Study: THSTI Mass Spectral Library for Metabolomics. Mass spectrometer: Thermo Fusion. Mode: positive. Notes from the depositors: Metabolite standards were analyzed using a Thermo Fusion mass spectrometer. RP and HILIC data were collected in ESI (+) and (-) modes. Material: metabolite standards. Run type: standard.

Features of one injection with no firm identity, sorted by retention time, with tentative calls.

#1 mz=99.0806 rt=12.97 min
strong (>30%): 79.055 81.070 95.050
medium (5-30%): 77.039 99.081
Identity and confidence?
C6H11O+; most likely C6H10O as [M+H]+. No structure assigned.

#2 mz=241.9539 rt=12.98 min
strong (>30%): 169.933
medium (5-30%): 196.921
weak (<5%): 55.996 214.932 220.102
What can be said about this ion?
Tentative composition C7H7Cl3NO2+. A better scan would help confirm this. (p = 0.81).
Fragment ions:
- 169.933 C4H3Cl3N+ (C3H4O2 lost)
Chance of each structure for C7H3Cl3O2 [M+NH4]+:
- 2,3,6-Trichlorobenzoic acid, O=C(O)c1c(Cl)ccc(Cl)c1Cl, p=0.10
- none of these, p=0.90

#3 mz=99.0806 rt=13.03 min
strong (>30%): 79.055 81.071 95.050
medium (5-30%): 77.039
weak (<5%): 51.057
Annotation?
C6H11O+; most likely C6H10O as [M+H]+. No structure assigned.

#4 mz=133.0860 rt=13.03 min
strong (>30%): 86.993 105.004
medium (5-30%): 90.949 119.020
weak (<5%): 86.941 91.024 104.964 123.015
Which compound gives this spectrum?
Tentative composition C6H13O3+. Much of the strong signal is not assigned to this ion.

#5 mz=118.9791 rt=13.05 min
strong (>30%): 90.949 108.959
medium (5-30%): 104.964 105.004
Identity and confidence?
Likely inorganic or metal-containing ion. (p = 0.80)

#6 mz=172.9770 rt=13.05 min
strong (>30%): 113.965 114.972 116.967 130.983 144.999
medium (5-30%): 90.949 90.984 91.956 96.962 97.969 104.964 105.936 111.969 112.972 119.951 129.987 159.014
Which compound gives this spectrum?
Likely inorganic or metal-containing ion. (p = 0.80)

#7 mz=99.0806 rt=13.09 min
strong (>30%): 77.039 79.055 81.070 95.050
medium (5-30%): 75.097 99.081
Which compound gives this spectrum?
C6H11O+; most likely C6H10O as [M+H]+. No structure assigned.

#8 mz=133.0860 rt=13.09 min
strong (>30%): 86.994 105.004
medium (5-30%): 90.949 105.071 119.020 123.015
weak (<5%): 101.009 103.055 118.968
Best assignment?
Tentative composition C6H13O3+. Much of the strong signal is not assigned to this ion.

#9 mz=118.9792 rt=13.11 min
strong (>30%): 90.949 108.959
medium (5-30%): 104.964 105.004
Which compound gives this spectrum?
Likely inorganic or metal-containing ion. (p = 0.80)

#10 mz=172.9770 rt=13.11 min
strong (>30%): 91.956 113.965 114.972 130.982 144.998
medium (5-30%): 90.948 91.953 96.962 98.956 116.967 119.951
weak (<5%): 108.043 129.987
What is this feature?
Likely inorganic or metal-containing ion. (p = 0.80)

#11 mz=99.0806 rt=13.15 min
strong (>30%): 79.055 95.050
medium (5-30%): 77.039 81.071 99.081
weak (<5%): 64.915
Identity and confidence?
C6H11O+; most likely C6H10O as [M+H]+. No structure assigned.

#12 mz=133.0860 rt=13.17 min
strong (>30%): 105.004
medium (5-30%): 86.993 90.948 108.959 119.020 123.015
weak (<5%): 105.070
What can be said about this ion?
Tentative composition C6H13O3+. Much of the strong signal is not assigned to this ion.

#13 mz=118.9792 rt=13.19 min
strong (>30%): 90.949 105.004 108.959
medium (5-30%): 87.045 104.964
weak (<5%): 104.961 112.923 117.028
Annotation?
Likely inorganic or metal-containing ion. (p = 0.80)

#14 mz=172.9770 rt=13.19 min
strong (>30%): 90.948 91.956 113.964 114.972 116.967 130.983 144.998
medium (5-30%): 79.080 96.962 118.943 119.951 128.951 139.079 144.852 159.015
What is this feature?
Likely inorganic or metal-containing ion. (p = 0.80)

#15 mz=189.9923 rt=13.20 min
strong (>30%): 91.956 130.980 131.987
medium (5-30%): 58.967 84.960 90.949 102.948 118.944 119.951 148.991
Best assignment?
Likely inorganic or metal-containing ion. (p = 0.80)
